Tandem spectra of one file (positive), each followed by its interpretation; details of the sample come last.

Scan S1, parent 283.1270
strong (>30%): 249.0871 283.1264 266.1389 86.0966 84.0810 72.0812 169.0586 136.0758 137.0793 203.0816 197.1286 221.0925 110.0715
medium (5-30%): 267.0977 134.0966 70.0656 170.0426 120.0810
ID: Ion C11H20N2NaO5+, likely [M+Na]+ of C11H20N2O5; structure open. Class: Carboxylic acids and derivatives. Observed at 0.7 min.
Fragment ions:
- m/z 283.1264 precursor
- m/z 197.1286 C10H17N2O2+ loss of CH3NaO3
- m/z 170.0426 C5H9NNaO4+
- m/z 169.0586 C5H10N2NaO3+
- m/z 136.0758 C8H10NO+
- m/z 134.0966 C9H12N+
- m/z 86.0966 C5H12N+
- m/z 84.0810 C5H10N+
- m/z 72.0812 C4H10N+
- m/z 70.0656 C4H8N+

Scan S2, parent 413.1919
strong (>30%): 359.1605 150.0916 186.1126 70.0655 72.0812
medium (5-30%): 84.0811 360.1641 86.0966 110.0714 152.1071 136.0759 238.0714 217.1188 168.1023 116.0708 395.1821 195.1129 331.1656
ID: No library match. Candidate ion formulas, none certain: C19H29N2O8+ 0.72. If right, neutral C19H28N2O8, [M+H]+. Assuming C19H29N2O8+: fragment formulas: 395.1821 C19H27N2O7+, 359.1605 C19H23N2O5+, 331.1656 C18H23N2O4+, 238.0714 C11H12NO5+, 217.1188 C9H17N2O4+, 195.1129 C10H15N2O2+, 186.1126 C9H16NO3+, 168.1023 C9H14NO2+, 152.1071 C9H14NO+, 150.0916 C9H12NO+, 136.0759 C8H10NO+, 116.0708 C5H10NO2+, 86.0966 C5H12N+, 84.0811 C5H10N+, 72.0812 C4H10N+, 70.0655 C4H8N+. Mass differences fit H2O to 395.1821, 3 H2O to 359.1605. Observed at 0.7 min.

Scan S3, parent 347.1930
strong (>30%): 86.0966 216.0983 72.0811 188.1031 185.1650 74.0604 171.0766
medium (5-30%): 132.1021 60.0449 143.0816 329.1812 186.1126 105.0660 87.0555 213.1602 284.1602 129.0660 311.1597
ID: Tentatively Ser-Gln-Ile, CCC(C)C(NC(=O)C(CCC(N)=O)NC(=O)C(N)CO)C(=O)O or a related isomer (C14H26N4O6, [M+H]+). Observed at 0.7 min.
Candidates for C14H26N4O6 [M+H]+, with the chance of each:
- Ser-Gln-Ile, CCC(C)C(NC(=O)C(CCC(N)=O)NC(=O)C(N)CO)C(=O)O: 0.12
- Gln-Ser-Ile, CCC(C)C(NC(=O)C(CO)NC(=O)C(N)CCC(N)=O)C(=O)O: 0.05
- Ser-Gln-Leu, CC(C)CC(NC(=O)C(CCC(N)=O)NC(=O)C(N)CO)C(=O)O: 0.04
- Gln-Ser-Leu, CC(C)CC(NC(=O)C(CO)NC(=O)C(N)CCC(N)=O)C(=O)O: 0.03
- none of these: 0.76
Fragment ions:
- m/z 329.1812 C14H25N4O5+ loss of H2O
- m/z 284.1602 C13H22N3O4+ loss of CH5NO2
- m/z 216.0983 C8H14N3O4+
- m/z 213.1602 C11H21N2O2+
- m/z 188.1031 C7H14N3O3+
- m/z 186.1126 C9H16NO3+
- m/z 185.1650 C10H21N2O+
- m/z 171.0766 C7H11N2O3+
- m/z 143.0816 C6H11N2O2+
- m/z 132.1021 C6H14NO2+
- m/z 129.0660 C5H9N2O2+
- m/z 105.0660 C3H9N2O2+
- m/z 87.0555 C3H7N2O+
- m/z 86.0966 C5H12N+
- m/z 74.0604 C3H8NO+
- m/z 72.0811 C4H10N+
- m/z 60.0449 C2H6NO+

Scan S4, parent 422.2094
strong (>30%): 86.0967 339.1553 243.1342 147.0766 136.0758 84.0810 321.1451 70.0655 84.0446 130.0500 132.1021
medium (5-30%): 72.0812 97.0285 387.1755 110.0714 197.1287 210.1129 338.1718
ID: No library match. No formula scored well. Small ions: 147.0766 C5H11N2O3+, 130.0500 C5H8NO3+, 86.0967 C5H12N+, 84.0810 C5H10N+, 84.0446 C4H6NO+, 72.0812 C4H10N+, 70.0655 C4H8N+. Observed at 0.7 min.

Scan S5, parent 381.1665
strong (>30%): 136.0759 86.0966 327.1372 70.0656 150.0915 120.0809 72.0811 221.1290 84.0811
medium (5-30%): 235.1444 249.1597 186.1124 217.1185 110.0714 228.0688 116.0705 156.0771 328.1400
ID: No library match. No formula scored well. Small ions: 116.0705 C5H10NO2+, 86.0966 C5H12N+, 84.0811 C5H10N+, 72.0811 C4H10N+, 70.0656 C4H8N+. Observed at 0.7 min.

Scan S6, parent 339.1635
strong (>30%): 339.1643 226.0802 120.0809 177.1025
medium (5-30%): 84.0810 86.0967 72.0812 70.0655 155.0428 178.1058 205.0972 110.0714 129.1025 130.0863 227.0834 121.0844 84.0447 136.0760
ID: Ion C13H24N4NaO5+, likely [M+Na]+ of C13H24N4O5; structure open. Observed at 0.8 min.
Fragment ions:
- m/z 339.1643 precursor
- m/z 226.0802 C7H13N3NaO4+
- m/z 205.0972 C11H13N2O2+
- m/z 177.1025 C10H13N2O+
- m/z 155.0428 C4H8N2NaO3+
- m/z 136.0760 C8H10NO+
- m/z 130.0863 C6H12NO2+
- m/z 110.0714 C5H8N3+
- m/z 86.0967 C5H12N+
- m/z 84.0810 C5H10N+
- m/z 84.0447 C4H6NO+
- m/z 72.0812 C4H10N+
- m/z 70.0655 C4H8N+

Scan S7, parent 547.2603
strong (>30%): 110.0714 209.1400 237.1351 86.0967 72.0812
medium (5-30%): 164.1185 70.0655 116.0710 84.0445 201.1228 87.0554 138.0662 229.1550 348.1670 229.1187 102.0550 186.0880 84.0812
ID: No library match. No formula scored well. Small ions: 116.0710 C5H10NO2+, 102.0550 C4H8NO2+, 87.0554 C3H7N2O+, 86.0967 C5H12N+, 84.0812 C5H10N+, 84.0445 C4H6NO+, 72.0812 C4H10N+, 70.0655 C4H8N+. Observed at 0.8 min.

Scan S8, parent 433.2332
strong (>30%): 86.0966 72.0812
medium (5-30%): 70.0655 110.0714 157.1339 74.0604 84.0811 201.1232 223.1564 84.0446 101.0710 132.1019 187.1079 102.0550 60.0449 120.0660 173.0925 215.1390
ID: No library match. Candidate ion formulas, none certain: C23H33N2O6+ 0.37. Small ions: 157.1339 C8H17N2O+, 102.0550 C4H8NO2+, 101.0710 C4H9N2O+, 86.0966 C5H12N+, 84.0811 C5H10N+, 84.0446 C4H6NO+, 74.0604 C3H8NO+, 72.0812 C4H10N+, 70.0655 C4H8N+, 60.0449 C2H6NO+. Observed at 0.8 min.

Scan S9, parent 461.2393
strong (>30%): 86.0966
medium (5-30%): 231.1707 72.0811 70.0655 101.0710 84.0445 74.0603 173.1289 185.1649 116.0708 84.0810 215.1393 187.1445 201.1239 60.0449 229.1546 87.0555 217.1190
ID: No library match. Candidate ion formulas, none certain: C23H33N4O6+ 0.13. Small ions: 116.0708 C5H10NO2+, 101.0710 C4H9N2O+, 87.0555 C3H7N2O+, 86.0966 C5H12N+, 84.0810 C5H10N+, 84.0445 C4H6NO+, 74.0603 C3H8NO+, 72.0811 C4H10N+, 70.0655 C4H8N+, 60.0449 C2H6NO+. Observed at 0.8 min.

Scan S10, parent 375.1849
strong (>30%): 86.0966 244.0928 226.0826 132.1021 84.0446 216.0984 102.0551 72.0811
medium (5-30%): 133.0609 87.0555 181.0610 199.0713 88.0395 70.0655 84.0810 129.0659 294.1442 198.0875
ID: Tentatively Asn-Glu-Ile, CCC(C)C(NC(=O)C(CCC(=O)O)NC(=O)C(N)CC(N)=O)C(=O)O or a related isomer (C15H26N4O7, [M+H]+). Observed at 0.8 min.
Candidates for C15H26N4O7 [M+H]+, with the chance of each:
- Asn-Glu-Ile, CCC(C)C(NC(=O)C(CCC(=O)O)NC(=O)C(N)CC(N)=O)C(=O)O: 0.34
- Asn-Glu-Leu, CC(C)CC(NC(=O)C(CCC(=O)O)NC(=O)C(N)CC(N)=O)C(=O)O: 0.03
- none of these: 0.63
Fragment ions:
- m/z 294.1442 C14H20N3O4+ loss of CH7NO3
- m/z 244.0928 C9H14N3O5+
- m/z 226.0826 C9H12N3O4+
- m/z 216.0984 C8H14N3O4+
- m/z 199.0713 C8H11N2O4+
- m/z 198.0875 C8H12N3O3+
- m/z 181.0610 C8H9N2O3+
- m/z 133.0609 C4H9N2O3+
- m/z 132.1021 C6H14NO2+
- m/z 129.0659 C5H9N2O2+
- m/z 102.0551 C4H8NO2+
- m/z 88.0395 C3H6NO2+
- m/z 87.0555 C3H7N2O+
- m/z 86.0966 C5H12N+
- m/z 84.0810 C5H10N+
- m/z 84.0446 C4H6NO+
- m/z 72.0811 C4H10N+
- m/z 70.0655 C4H8N+

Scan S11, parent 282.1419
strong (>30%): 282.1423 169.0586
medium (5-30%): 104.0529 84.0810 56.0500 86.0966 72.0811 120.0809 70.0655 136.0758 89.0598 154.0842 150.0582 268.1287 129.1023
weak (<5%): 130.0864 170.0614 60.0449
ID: Ion C11H21N3NaO4+, likely [M+Na]+ of C11H21N3O4; structure open. Observed at 0.8 min.
Fragment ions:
- m/z 282.1423 precursor
- m/z 268.1287 C10H19N3NaO4+ loss of CH2
- m/z 169.0586 C5H10N2NaO3+
- m/z 154.0842 C6H13NNaO2+
- m/z 136.0758 C8H10NO+
- m/z 130.0864 C6H12NO2+
- m/z 89.0598 C4H9O2+
- m/z 86.0966 C5H12N+
- m/z 84.0810 C5H10N+
- m/z 72.0811 C4H10N+
- m/z 70.0655 C4H8N+
- m/z 60.0449 C2H6NO+
- m/z 56.0500 C3H6N+

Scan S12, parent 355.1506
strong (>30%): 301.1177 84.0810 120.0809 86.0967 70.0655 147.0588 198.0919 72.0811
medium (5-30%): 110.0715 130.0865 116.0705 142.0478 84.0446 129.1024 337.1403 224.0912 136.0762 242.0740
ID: Ion formula probably C16H23N2O7+. A better scan would help confirm this. Observed at 0.8 min.
Fragment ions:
- m/z 337.1403 C16H21N2O6+ loss of H2O
- m/z 301.1177 C16H17N2O4+ loss of 3 H2O
- m/z 224.0912 C11H14NO4+
- m/z 198.0919 C13H12NO+
- m/z 136.0762 C8H10NO+
- m/z 130.0865 C6H12NO2+
- m/z 116.0705 C5H10NO2+
- m/z 86.0967 C5H12N+
- m/z 84.0810 C5H10N+
- m/z 84.0446 C4H6NO+
- m/z 72.0811 C4H10N+
- m/z 70.0655 C4H8N+

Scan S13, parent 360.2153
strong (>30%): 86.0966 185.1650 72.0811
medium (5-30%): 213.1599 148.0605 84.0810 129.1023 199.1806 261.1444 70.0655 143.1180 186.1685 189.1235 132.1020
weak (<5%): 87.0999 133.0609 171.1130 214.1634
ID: Tentatively Leu-Val-Glu, CC(C)CC(N)C(=O)NC(C(=O)NC(CCC(=O)O)C(=O)O)C(C)C or a related isomer (C16H29N3O6, [M+H]+). Observed at 0.8 min.
Candidates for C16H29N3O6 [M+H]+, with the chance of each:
- Leu-Val-Glu, CC(C)CC(N)C(=O)NC(C(=O)NC(CCC(=O)O)C(=O)O)C(C)C: 0.08
- Val-Leu-Glu, CC(C)CC(NC(=O)C(N)C(C)C)C(=O)NC(CCC(=O)O)C(=O)O: 0.06
- none of these: 0.86
Fragment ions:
- m/z 261.1444 C11H21N2O5+ loss of C5H9NO
- m/z 213.1599 C11H21N2O2+
- m/z 199.1806 C11H23N2O+
- m/z 189.1235 C8H17N2O3+
- m/z 185.1650 C10H21N2O+
- m/z 171.1130 C8H15N2O2+
- m/z 148.0605 C5H10NO4+
- m/z 143.1180 C7H15N2O+
- m/z 133.0609 C4H9N2O3+
- m/z 132.1020 C6H14NO2+
- m/z 86.0966 C5H12N+
- m/z 84.0810 C5H10N+
- m/z 72.0811 C4H10N+
- m/z 70.0655 C4H8N+

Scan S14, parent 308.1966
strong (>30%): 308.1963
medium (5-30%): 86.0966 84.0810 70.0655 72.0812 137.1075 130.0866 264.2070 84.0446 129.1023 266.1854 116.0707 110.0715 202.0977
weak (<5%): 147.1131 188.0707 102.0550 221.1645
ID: The ion is C16H26N3O3+. A better scan would help confirm this. Observed at 0.8 min.
Fragment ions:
- m/z 308.1963 precursor
- m/z 266.1854 C14H24N3O2+ loss of C2H2O
- m/z 264.2070 C15H26N3O+ loss of CO2
- m/z 221.1645 C13H21N2O+ loss of C3H5NO2
- m/z 147.1131 C6H15N2O2+
- m/z 137.1075 C8H13N2+
- m/z 130.0866 C6H12NO2+
- m/z 116.0707 C5H10NO2+
- m/z 110.0715 C5H8N3+
- m/z 102.0550 C4H8NO2+
- m/z 86.0966 C5H12N+
- m/z 84.0810 C5H10N+
- m/z 84.0446 C4H6NO+
- m/z 72.0812 C4H10N+
- m/z 70.0655 C4H8N+

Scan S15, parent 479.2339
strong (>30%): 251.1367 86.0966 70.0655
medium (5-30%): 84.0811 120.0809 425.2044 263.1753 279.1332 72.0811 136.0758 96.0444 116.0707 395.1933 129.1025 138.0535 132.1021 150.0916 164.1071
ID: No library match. No formula scored well. Mass differences fit 3 H2O to 425.2044. Small ions: 116.0707 C5H10NO2+, 86.0966 C5H12N+, 84.0811 C5H10N+, 72.0811 C4H10N+, 70.0655 C4H8N+. Observed at 0.8 min.

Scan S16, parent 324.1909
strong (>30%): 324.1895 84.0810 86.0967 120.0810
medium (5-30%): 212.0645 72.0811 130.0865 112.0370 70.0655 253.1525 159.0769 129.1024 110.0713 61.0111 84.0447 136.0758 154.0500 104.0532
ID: Ion formula probably C14H27N3NaO4+. Observed at 0.8 min.
Fragment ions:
- m/z 324.1895 precursor
- m/z 253.1525 C11H22N2NaO3+ loss of C3H5NO
- m/z 212.0645 C6H11N3NaO4+
- m/z 159.0769 C6H11N2O3+
- m/z 154.0500 C7H8NO3+
- m/z 136.0758 C8H10NO+
- m/z 130.0865 C6H12NO2+
- m/z 112.0370 C3H7NNaO2+
- m/z 110.0713 C5H8N3+
- m/z 86.0967 C5H12N+
- m/z 84.0810 C5H10N+
- m/z 84.0447 C4H6NO+
- m/z 72.0811 C4H10N+
- m/z 70.0655 C4H8N+

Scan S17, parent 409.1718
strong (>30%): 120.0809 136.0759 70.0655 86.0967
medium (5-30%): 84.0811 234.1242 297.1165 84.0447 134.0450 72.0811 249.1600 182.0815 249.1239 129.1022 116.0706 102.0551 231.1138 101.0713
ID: Ion formula probably C18H25N4O7+. This ion alone may not settle the call. Observed at 0.8 min.
Fragment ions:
- m/z 249.1600 C14H21N2O2+
- m/z 249.1239 C13H17N2O3+
- m/z 234.1242 C12H16N3O2+
- m/z 231.1138 C13H15N2O2+
- m/z 182.0815 C9H12NO3+
- m/z 136.0759 C8H10NO+
- m/z 134.0450 C4H8NO4+
- m/z 116.0706 C5H10NO2+
- m/z 102.0551 C4H8NO2+
- m/z 101.0713 C4H9N2O+
- m/z 86.0967 C5H12N+
- m/z 84.0811 C5H10N+
- m/z 84.0447 C4H6NO+
- m/z 72.0811 C4H10N+
- m/z 70.0655 C4H8N+

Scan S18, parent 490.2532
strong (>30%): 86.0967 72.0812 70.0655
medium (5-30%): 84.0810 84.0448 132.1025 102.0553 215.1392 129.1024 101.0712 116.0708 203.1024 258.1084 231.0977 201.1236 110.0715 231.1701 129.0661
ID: Ion C20H36N5O9+, likely [M+H]+ of C20H35N5O9; structure open. A better scan would help confirm this. Observed at 0.8 min.
Fragment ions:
- m/z 258.1084 C10H16N3O5+
- m/z 231.1701 C11H23N2O3+
- m/z 231.0977 C9H15N2O5+
- m/z 215.1392 C10H19N2O3+
- m/z 203.1024 C8H15N2O4+
- m/z 201.1236 C9H17N2O3+
- m/z 132.1025 C6H14NO2+
- m/z 129.0661 C5H9N2O2+
- m/z 116.0708 C5H10NO2+
- m/z 110.0715 C5H8N3+
- m/z 102.0553 C4H8NO2+
- m/z 101.0712 C4H9N2O+
- m/z 86.0967 C5H12N+
- m/z 84.0810 C5H10N+
- m/z 84.0448 C4H6NO+
- m/z 72.0812 C4H10N+
- m/z 70.0655 C4H8N+

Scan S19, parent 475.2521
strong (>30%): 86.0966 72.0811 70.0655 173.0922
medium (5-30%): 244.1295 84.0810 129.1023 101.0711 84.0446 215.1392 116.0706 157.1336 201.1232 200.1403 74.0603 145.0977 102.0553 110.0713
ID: Ion C19H35N6O8+, likely [M+H]+ of C19H34N6O8; structure open. A better scan would help confirm this. Observed at 0.8 min.
Candidates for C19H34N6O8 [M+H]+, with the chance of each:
- CC(C)CC(NC(=O)C(NC(=O)C(CC(N)=O)NC(=O)C(N)CCC(N)=O)C(C)O)C(=O)O (in silico): 0.07
- CCC(C)C(NC(=O)C(NC(=O)C(CC(N)=O)NC(=O)C(N)CCC(N)=O)C(C)O)C(=O)O (in silico): 0.03
- none of these: 0.90
Fragment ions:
- m/z 244.1295 C10H18N3O4+
- m/z 215.1392 C10H19N2O3+
- m/z 201.1232 C9H17N2O3+
- m/z 200.1403 C9H18N3O2+
- m/z 173.0922 C7H13N2O3+
- m/z 157.1336 C8H17N2O+
- m/z 145.0977 C6H13N2O2+
- m/z 116.0706 C5H10NO2+
- m/z 110.0713 C5H8N3+
- m/z 102.0553 C4H8NO2+
- m/z 101.0711 C4H9N2O+
- m/z 86.0966 C5H12N+
- m/z 84.0810 C5H10N+
- m/z 84.0446 C4H6NO+
- m/z 74.0603 C3H8NO+
- m/z 72.0811 C4H10N+
- m/z 70.0655 C4H8N+

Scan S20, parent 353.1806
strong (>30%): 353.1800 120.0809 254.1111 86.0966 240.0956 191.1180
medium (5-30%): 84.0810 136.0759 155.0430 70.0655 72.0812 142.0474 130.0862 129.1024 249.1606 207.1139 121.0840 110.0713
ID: Tentatively Asn-Val-Val, CC(C)C(NC(=O)C(NC(=O)C(N)CC(N)=O)C(C)C)C(=O)O or a related isomer (C14H26N4O5, [M+Na]+). This ion alone may not settle the call. Observed at 0.8 min.
Fragment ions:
- m/z 353.1800 precursor
- m/z 254.1111 C9H17N3NaO4+ loss of C5H9NO
- m/z 240.0956 C8H15N3NaO4+
- m/z 207.1139 C11H15N2O2+
- m/z 191.1180 C11H15N2O+
- m/z 155.0430 C4H8N2NaO3+
- m/z 142.0474 C4H9NNaO3+
- m/z 136.0759 C8H10NO+
- m/z 130.0862 C6H12NO2+
- m/z 110.0713 C5H8N3+
- m/z 86.0966 C5H12N+
- m/z 84.0810 C5H10N+
- m/z 72.0812 C4H10N+
- m/z 70.0655 C4H8N+

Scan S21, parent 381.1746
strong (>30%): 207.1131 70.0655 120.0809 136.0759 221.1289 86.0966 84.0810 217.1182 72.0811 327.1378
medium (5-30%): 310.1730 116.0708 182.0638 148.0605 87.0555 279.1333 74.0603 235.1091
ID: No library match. No formula scored well. Small ions: 116.0708 C5H10NO2+, 87.0555 C3H7N2O+, 86.0966 C5H12N+, 84.0810 C5H10N+, 74.0603 C3H8NO+, 72.0811 C4H10N+, 70.0655 C4H8N+. Observed at 0.8 min.

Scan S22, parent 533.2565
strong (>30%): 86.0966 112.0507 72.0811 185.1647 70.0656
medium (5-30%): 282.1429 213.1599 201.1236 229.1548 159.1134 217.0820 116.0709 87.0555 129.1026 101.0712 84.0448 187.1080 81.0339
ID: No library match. No formula scored well. Small ions: 116.0709 C5H10NO2+, 101.0712 C4H9N2O+, 87.0555 C3H7N2O+, 86.0966 C5H12N+, 84.0448 C4H6NO+, 81.0339 C5H5O+, 72.0811 C4H10N+, 70.0656 C4H8N+. Observed at 0.8 min.

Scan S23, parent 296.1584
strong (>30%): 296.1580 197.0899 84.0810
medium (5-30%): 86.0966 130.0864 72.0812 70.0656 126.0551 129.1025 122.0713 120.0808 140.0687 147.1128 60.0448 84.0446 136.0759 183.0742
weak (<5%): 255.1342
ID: Ion C12H23N3NaO4+, likely [M+Na]+ of C12H23N3O4; structure open. Observed at 0.8 min.
Fragment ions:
- m/z 296.1580 precursor
- m/z 255.1342 C12H19N2O4+ loss of H4NNa
- m/z 197.0899 C7H14N2NaO3+ loss of C5H9NO
- m/z 183.0742 C6H12N2NaO3+
- m/z 147.1128 C6H15N2O2+
- m/z 140.0687 C5H11NNaO2+
- m/z 136.0759 C8H10NO+
- m/z 130.0864 C6H12NO2+
- m/z 126.0551 C6H8NO2+
- m/z 122.0713 C6H8N3+
- m/z 86.0966 C5H12N+
- m/z 84.0810 C5H10N+
- m/z 84.0446 C4H6NO+
- m/z 72.0812 C4H10N+
- m/z 70.0656 C4H8N+
- m/z 60.0448 C2H6NO+

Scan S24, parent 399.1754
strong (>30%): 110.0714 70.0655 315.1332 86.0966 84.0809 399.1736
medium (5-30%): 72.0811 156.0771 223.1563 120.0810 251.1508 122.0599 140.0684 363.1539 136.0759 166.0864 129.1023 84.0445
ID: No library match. No formula scored well. Mass differences fit 2 H2O to 363.1539. Small ions: 86.0966 C5H12N+, 84.0809 C5H10N+, 84.0445 C4H6NO+, 72.0811 C4H10N+, 70.0655 C4H8N+. Observed at 0.8 min.

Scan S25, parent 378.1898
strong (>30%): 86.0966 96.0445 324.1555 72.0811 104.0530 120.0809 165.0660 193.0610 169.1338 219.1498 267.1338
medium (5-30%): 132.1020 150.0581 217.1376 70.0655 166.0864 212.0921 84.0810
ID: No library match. No formula scored well. Small ions: 86.0966 C5H12N+, 84.0810 C5H10N+, 72.0811 C4H10N+, 70.0655 C4H8N+. Observed at 0.9 min.

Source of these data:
Species: Mus musculus
Mass spectrometer: Q Exactive
Preparation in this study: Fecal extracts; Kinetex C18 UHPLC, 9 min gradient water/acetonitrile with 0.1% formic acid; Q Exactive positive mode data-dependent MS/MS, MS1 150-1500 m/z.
Sample metadata: material: feces; method: C18 UHPLC, Q Exactive, positive mode; strain: C57BL/6N
Study: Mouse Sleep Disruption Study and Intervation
